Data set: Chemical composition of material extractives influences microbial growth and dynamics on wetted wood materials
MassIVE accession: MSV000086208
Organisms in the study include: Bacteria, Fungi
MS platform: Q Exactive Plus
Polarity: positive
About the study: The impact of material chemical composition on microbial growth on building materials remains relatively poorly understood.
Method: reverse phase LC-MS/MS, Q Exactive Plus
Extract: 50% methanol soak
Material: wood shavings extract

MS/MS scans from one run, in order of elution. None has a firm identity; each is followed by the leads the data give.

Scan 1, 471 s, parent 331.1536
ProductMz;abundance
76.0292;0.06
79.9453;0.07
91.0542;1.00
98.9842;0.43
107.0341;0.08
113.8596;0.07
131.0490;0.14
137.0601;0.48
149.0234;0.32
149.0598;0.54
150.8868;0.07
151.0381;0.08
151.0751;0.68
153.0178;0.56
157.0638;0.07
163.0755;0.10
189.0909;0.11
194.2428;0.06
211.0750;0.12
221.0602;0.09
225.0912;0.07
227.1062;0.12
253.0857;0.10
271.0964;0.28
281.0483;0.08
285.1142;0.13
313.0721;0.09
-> C19H23O5+; most likely C19H22O5 as [M+H]+. No structure assigned. Estimated probability 0.81.
Peak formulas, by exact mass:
- 91.0542 = C7H7+
- 107.0341 = C3H7O4+
- 131.0490 = C9H7O+
- 137.0601 = C8H9O2+
- 149.0234 = C8H5O3+
- 149.0598 = C9H9O2+
- 151.0381 = C8H7O3+
- 151.0751 = C9H11O2+
- 153.0178 = C7H5O4+
- 157.0638 = C11H9O+
- 163.0755 = C10H11O2+
- 189.0909 = C12H13O2+
- 211.0750 = C14H11O2+
- 225.0912 = C15H13O2+
- 227.1062 = C15H15O2+
- 253.0857 = C16H13O3+ (C3H10O2 lost)
- 271.0964 = C16H15O4+ (C3H8O lost)

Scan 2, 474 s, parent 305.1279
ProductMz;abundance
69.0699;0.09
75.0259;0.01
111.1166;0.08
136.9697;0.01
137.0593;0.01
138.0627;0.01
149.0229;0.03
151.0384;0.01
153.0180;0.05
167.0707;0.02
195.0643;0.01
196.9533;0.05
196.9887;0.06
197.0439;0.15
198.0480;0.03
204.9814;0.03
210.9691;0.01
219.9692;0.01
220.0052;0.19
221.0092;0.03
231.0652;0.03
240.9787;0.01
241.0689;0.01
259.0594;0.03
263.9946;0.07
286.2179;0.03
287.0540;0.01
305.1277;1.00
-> Small ions: 111.1166 C8H15+, 69.0699 C5H9+. No formula scored well. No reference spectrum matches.

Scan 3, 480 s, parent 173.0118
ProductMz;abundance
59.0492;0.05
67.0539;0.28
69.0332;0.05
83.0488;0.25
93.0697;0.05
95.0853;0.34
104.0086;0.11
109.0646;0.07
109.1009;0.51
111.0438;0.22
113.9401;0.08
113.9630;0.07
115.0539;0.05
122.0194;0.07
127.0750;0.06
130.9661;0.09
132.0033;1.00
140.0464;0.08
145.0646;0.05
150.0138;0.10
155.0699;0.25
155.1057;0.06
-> No formula scored well. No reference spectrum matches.

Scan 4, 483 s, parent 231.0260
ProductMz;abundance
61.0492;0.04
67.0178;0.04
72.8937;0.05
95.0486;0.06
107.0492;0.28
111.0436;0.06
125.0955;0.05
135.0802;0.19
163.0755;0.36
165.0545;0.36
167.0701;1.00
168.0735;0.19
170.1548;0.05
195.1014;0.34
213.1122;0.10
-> Best ion formula, uncertain: C10H8NaO5+. Another ion of the same compound would help confirm this. Some main peaks are unassigned, so the spectrum may be mixed.

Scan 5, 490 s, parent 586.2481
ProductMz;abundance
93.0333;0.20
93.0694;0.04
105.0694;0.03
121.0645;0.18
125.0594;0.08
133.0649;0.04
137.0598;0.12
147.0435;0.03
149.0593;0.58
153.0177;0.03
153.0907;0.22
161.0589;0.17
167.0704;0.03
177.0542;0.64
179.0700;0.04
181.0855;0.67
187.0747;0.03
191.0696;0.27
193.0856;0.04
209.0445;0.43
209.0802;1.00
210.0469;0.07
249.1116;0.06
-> Tentatively Citrusin B, COc1cc(C(O)C(CO)Oc2c(OC)cc(C=CCO)cc2OC)ccc1OC1OC(CO)C(O)C(O)C1O or a related isomer (C27H36O13, [M+NH4]+). Estimated probability 0.52.
Peak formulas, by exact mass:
- 93.0333 = C6H5O+
- 121.0645 = C8H9O+
- 125.0594 = C7H9O2+
- 137.0598 = C8H9O2+
- 149.0593 = C9H9O2+
- 153.0907 = C9H13O2+
- 161.0589 = C10H9O2+
- 177.0542 = C10H9O3+
- 179.0700 = C10H11O3+
- 181.0855 = C10H13O3+
- 191.0696 = C11H11O3+
- 209.0445 = C10H9O5+
- 209.0802 = C11H13O4+
- 249.1116 = C14H17O4+
Candidates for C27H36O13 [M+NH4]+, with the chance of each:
- Citrusin B, COc1cc(C(O)C(CO)Oc2c(OC)cc(C=CCO)cc2OC)ccc1OC1OC(CO)C(O)C(O)C1O (30%)
- Guaiacylglycerol beta-sinapyl ether 7-O-glucoside, COc1cc(C(OC2OC(CO)C(O)C(O)C2O)C(CO)Oc2c(OC)cc(C=CCO)cc2OC)ccc1O (11%)
- COc1cc(C(O)C(CO)Oc2c(OC)cc(C=CCOC3OC(CO)C(O)C(O)C3O)cc2OC)ccc1O (3%)
- none of these (56%)

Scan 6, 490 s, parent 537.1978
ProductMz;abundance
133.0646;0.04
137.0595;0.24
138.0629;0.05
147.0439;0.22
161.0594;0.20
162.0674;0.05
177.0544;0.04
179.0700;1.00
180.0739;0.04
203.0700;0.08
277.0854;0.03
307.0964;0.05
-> C26H33O12+; most likely C26H32O12 as [M+H]+. No structure assigned. Estimated probability 0.74.
Peak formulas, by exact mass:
- 133.0646 = C9H9O+
- 137.0595 = C8H9O2+
- 147.0439 = C9H7O2+
- 161.0594 = C10H9O2+
- 177.0544 = C10H9O3+
- 179.0700 = C10H11O3+
- 203.0700 = C12H11O3+

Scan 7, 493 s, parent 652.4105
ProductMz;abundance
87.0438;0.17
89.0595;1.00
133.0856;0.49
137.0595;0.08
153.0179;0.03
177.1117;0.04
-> [M+NH4]+ of C28H58O15, probably HO-PEG14-OH, OCCOCCOCCOCCOCCOCCOCCOCCOCCOCCOCCOCCOCCOCCO. Likely class: Organooxygen compounds. Estimated probability 0.85.
Peak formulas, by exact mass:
- 87.0438 = C4H7O2+
- 89.0595 = C4H9O2+ (piece *CCOCCO)
- 133.0856 = C6H13O3+ (piece *CCOCCOCCO)
- 137.0595 = C8H9O2+
- 177.1117 = C8H17O4+ (piece *CCOCCOCCOCCO)
Candidates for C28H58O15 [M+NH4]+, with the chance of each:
- HO-PEG14-OH, OCCOCCOCCOCCOCCOCCOCCOCCOCCOCCOCCOCCOCCOCCO (85%)
- none of these (15%)

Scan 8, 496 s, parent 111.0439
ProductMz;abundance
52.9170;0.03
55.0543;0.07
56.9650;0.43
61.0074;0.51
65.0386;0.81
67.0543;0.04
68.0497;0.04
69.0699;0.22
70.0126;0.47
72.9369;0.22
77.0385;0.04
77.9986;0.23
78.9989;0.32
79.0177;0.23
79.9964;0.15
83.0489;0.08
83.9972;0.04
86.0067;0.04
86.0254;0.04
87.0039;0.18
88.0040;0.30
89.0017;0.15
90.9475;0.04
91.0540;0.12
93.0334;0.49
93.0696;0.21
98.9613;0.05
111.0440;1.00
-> C6H7O2+; most likely C6H6O2 as [M+H]+. No structure assigned.

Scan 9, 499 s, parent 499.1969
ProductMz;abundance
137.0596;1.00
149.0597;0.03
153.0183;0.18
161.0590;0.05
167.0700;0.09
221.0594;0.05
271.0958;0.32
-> Candidate ion formulas, none certain: C27H31O9+ (score 0.37, explains 88%). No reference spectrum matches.

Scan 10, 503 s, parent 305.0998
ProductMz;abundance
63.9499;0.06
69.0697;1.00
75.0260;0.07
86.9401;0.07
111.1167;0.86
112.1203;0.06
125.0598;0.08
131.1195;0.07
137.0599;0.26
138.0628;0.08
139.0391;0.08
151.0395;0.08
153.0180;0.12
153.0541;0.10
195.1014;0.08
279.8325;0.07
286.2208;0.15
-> C14H18NaO6+; most likely C14H18O6 as [M+Na]+. No structure assigned. Another ion of the same compound would help confirm this. Estimated probability 0.89.
Peak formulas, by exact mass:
- 69.0697 = C5H9+
- 111.1167 = C8H15+
- 125.0598 = C7H9O2+
- 137.0599 = C8H9O2+
- 139.0391 = C7H7O3+
- 151.0395 = C8H7O3+
- 153.0180 = C7H5O4+
- 153.0541 = C8H9O3+
- 195.1014 = C11H15O3+

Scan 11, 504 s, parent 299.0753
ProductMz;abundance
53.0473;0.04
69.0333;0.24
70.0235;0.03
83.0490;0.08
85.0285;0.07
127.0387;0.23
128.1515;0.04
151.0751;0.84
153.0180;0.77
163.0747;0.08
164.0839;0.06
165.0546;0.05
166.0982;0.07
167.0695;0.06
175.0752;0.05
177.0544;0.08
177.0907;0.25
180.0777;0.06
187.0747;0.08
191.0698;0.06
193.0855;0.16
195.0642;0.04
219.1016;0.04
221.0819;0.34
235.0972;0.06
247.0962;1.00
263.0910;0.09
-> Losses from the precursor: C6H10O4 to 153.0180. Small ions: 127.0387 C6H7O3+, 85.0285 C4H5O2+, 83.0490 C5H7O+, 69.0333 C4H5O+. No formula scored well. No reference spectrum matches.

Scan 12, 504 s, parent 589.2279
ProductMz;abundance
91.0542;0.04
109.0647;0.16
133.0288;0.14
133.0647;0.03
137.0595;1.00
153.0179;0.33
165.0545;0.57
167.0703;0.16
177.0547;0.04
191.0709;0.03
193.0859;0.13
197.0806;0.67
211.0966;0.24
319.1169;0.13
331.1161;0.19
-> Best ion formula, uncertain: C30H37O12+. Estimated probability 0.51.
Peak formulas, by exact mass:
- 109.0647 = C7H9O+
- 133.0288 = C8H5O2+
- 137.0595 = C8H9O2+
- 153.0179 = C7H5O4+
- 165.0545 = C9H9O3+
- 167.0703 = C9H11O3+
- 193.0859 = C11H13O3+
- 197.0806 = C10H13O4+
- 211.0966 = C11H15O4+
- 319.1169 = C17H19O6+
- 331.1161 = C18H19O6+

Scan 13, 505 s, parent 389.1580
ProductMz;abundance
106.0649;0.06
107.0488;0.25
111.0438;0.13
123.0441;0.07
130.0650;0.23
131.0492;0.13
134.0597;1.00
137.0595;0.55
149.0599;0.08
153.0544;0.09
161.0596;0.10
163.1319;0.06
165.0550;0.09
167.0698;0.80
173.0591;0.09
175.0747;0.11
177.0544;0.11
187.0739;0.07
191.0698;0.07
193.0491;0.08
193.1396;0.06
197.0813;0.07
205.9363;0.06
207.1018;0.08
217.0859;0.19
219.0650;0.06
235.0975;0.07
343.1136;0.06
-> Small ions: 153.0544 C8H9O3+, 130.0650 C9H8N+, 123.0441 C7H7O2+, 111.0438 C6H7O2+, 107.0488 C7H7O+, 106.0649 C7H8N+. No formula scored well. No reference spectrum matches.

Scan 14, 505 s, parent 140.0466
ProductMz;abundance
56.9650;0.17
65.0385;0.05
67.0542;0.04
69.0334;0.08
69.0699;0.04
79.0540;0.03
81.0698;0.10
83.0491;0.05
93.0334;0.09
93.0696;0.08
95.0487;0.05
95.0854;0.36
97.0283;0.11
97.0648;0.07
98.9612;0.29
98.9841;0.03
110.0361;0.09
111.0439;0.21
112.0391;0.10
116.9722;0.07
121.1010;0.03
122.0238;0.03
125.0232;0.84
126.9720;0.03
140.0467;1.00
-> Losses from the precursor: CH2O to 110.0361. Small ions: 125.0232 C6H5O3+, 112.0391 C5H6NO2+, 111.0439 C6H7O2+, 97.0283 C5H5O2+, 95.0487 C6H7O+, 93.0334 C6H5O+, 83.0491 C5H7O+, 69.0334 C4H5O+, 67.0542 C5H7+, 65.0385 C5H5+. No formula scored well. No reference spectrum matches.

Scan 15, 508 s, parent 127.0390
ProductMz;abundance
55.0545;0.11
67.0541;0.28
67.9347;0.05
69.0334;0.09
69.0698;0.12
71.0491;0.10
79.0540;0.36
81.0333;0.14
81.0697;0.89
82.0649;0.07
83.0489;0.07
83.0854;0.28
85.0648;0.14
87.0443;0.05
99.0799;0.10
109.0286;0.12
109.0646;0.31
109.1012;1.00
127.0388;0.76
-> Best ion formula, uncertain: C6H7O3+. Some main peaks are unassigned, so the spectrum may be mixed.
